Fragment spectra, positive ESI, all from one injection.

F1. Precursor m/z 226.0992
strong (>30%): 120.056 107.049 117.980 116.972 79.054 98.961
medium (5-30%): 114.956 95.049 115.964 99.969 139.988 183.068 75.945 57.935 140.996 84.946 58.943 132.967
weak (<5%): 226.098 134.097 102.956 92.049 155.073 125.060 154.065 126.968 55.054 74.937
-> Low-mass fragments fit 120.056 C6H6N3+, 107.049 C7H7O+, 95.049 C6H7O+, 79.054 C6H7+. It comes off at 738 s.

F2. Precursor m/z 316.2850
strong (>30%): 106.086 [C4H12NO2+] 88.075 [C4H10NO+]
medium (5-30%): 70.065 [C4H8N+] 255.233 133.930
weak (<5%): 95.085 71.086
-> Likely N,N-bis(2-hydroxyethyl)tetradecanamide, CCCCCCCCCCCCCC(=O)N(CCO)CCO or a close isomer (C18H37NO3, [M+H]+). Class: Fatty Acyls. It comes off at 739 s.
Candidates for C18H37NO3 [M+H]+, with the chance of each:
N,N-bis(2-hydroxyethyl)tetradecanamide, CCCCCCCCCCCCCC(=O)N(CCO)CCO: 0.73
something else: 0.27

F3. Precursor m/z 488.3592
strong (>30%): 89.059 121.065 [C8H9O+] 133.086 233.191 [C16H25O+ (*CCOc1ccc(C(C)(C)CC(C)(C)C)cc1)] 165.091 [C10H13O2+]
medium (5-30%): 277.217 147.080 [C10H11O+] 209.118 [C12H17O3+] 93.070 [C7H9+] 87.044 [C4H7O2+] 177.128 163.111 [C11H15O+] 149.097 [C10H13O+] 177.113
weak (<5%): 184.161
-> [M+NH4]+ of C26H46O7, probably CC(C)(C)CC(C)(C)c1ccc(OCCOCCOCCOCCOCCOCCO)cc1. It comes off at 743 s.
Candidates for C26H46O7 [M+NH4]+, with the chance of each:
CC(C)(C)CC(C)(C)c1ccc(OCCOCCOCCOCCOCCOCCO)cc1: 0.75
something else: 0.25

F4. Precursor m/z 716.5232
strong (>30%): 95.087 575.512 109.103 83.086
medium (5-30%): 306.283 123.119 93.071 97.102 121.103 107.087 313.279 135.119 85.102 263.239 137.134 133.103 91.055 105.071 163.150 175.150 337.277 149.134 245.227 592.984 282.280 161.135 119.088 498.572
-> The ion is C39H75NO8P+. It comes off at 748 s.

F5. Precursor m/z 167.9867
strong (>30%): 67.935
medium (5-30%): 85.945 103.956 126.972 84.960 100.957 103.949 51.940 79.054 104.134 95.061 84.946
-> Reads as inorganic or metal-containing ion. It comes off at 813 s.

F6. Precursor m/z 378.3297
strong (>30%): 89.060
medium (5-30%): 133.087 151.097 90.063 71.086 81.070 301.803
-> Low-mass fragments fit 89.060 C4H9O2+, 81.070 C6H9+, 71.086 C5H11+. It comes off at 882 s.

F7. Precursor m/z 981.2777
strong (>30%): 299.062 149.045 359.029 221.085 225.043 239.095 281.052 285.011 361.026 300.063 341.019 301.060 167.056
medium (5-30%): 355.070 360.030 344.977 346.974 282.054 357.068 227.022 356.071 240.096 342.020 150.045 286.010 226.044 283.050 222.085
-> Low-mass fragments fit 167.056 C6H7N4O2+. It comes off at 947 s.

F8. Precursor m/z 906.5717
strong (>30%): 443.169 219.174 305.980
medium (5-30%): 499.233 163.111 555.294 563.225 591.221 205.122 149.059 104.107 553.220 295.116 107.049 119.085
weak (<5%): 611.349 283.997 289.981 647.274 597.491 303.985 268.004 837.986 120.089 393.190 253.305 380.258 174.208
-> Low-mass fragments fit 163.111 C11H15O+, 119.085 C9H11+, 107.049 C7H7O+, 104.107 C5H14NO+. It comes off at 959 s.

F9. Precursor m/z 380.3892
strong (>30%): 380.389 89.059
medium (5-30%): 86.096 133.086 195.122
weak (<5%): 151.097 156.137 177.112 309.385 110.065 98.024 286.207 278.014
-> Tentative composition C25H50NO+. A better scan would help confirm this. It comes off at 966 s.

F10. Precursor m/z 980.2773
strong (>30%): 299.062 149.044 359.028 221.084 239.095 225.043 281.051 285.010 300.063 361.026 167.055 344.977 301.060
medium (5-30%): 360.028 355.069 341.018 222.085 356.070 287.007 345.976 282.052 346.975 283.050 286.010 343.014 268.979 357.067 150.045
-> Low-mass fragments fit 149.044 C5H9O5+. It comes off at 973 s.

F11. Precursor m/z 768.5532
strong (>30%): 260.239 597.492 [C42H63NO+•] 95.086 [C7H11+] 121.102 [C9H13+] 183.043 [C12H7O2+] 93.070 [C7H9+] 135.118 [C10H15+]
medium (5-30%): 109.102 [C8H13+] 337.277 107.086 [C8H11+] 335.260 [C24H33N+•] 133.102 155.011 512.294 119.086 [C9H11+] 161.133 105.070 [C8H9+] 147.117 [C11H15+] 263.240 278.249 511.288 91.054 [C7H7+] 131.086 [C10H11+] 149.132 [C11H17+] 173.133 [C13H17+] 145.102 [C11H13+] 175.149 260.265
-> Tentative composition C43H79NO8P+. It comes off at 975 s.

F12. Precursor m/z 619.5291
strong (>30%): 459.219 341.306 [C21H41O3+] 261.221 [C18H29O+] 81.070 [C6H9+] 95.085 [C7H11+] 561.286 109.101 [C8H13+] 519.241 335.258 [C21H35O3+] 93.070 [C7H9+]
medium (5-30%): 121.101 [C9H13+] 135.117 [C10H15+] 123.117 [C9H15+] 107.085 [C8H11+] 243.211 [C18H27+] 173.132 [C13H17+] 79.054 [C6H7+] 149.133 [C11H17+] 97.101 [C7H13+] 159.117 [C12H15+] 83.085 [C6H11+] 163.148 [C12H19+] 131.086 [C10H11+] 133.101 [C10H13+] 588.272 161.132 [C12H17+] 85.101 [C6H13+] 119.085 [C9H11+]
-> The ion is C39H71O5+. It comes off at 985 s.

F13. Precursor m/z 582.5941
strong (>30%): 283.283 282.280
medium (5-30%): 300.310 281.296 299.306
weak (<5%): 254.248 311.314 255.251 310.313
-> Tentative composition C36H76N3O2+. It comes off at 987 s.

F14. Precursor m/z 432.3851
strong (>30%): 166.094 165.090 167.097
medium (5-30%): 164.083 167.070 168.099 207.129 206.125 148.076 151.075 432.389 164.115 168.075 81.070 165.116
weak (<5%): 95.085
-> Low-mass fragments fit 167.070 C9H11O3+, 151.075 C9H11O2+, 81.070 C6H9+. It comes off at 996 s.

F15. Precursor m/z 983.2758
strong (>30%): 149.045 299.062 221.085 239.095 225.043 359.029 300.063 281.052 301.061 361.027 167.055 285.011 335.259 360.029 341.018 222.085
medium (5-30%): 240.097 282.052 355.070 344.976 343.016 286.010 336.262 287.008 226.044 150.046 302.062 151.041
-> Unassigned. It comes off at 1007 s.

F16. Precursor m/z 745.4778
strong (>30%): 149.001 [C4H6O4P+]
medium (5-30%): 493.289 [C22H47NaO8P+] 95.087 93.071 109.103 121.103 619.482 745.486 467.260 252.015 91.056
weak (<5%): 93.065 95.081
-> Tentative composition C41H71NaO8P+. Another ion of the same compound would help confirm this. It comes off at 1030 s.

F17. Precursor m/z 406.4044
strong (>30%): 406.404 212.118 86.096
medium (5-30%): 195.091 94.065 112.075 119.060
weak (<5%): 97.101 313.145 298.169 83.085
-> The ion is C27H52NO+. A better scan would help confirm this. It comes off at 1037 s.

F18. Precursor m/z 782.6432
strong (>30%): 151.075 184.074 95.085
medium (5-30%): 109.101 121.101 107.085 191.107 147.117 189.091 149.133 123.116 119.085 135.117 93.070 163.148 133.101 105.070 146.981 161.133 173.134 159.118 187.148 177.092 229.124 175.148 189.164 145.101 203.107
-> Low-mass fragments fit 163.148 C12H19+, 161.133 C12H17+, 151.075 C9H11O2+, 149.133 C11H17+, 147.117 C11H15+, 145.101 C11H13+, 135.117 C10H15+, 133.101 C10H13+, 123.116 C9H15+, 121.101 C9H13+, 119.085 C9H11+, 109.101 C8H13+, 107.085 C8H11+, 105.070 C8H9+, 95.085 C7H11+, 93.070 C7H9+. It comes off at 1088 s.

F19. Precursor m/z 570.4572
strong (>30%): 89.060 [C4H9O2+] 133.087
medium (5-30%): 90.063 134.090 87.044 [C4H7O2+] 177.113 [C8H17O4+]
weak (<5%): 297.874 430.209 331.127
-> Tentative composition C29H64NO9+. The call may need more than this one scan. It comes off at 1091 s.

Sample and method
Organism or sample type: Piper
Instrument: Orbitrap ID-X
Study design: Twenty-seven Piper species were profiled by untargeted LC-HRMS to survey their chemistry, especially alkaloids. Leaf extracts were analysed in data-dependent acquisition mode. Each run is a different species.
Preparation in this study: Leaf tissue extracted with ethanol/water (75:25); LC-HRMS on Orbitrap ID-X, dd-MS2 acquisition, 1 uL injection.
Run details: method: LC-HRMS Orbitrap ID-X, dd-MS2, 1 uL injection; material: leaf; extract: ethanol/water 75:25
Project: Piper Plants LC-HRMS Screening
Keywords: Piper, Plants, DDA Acquisition, Alkaloids
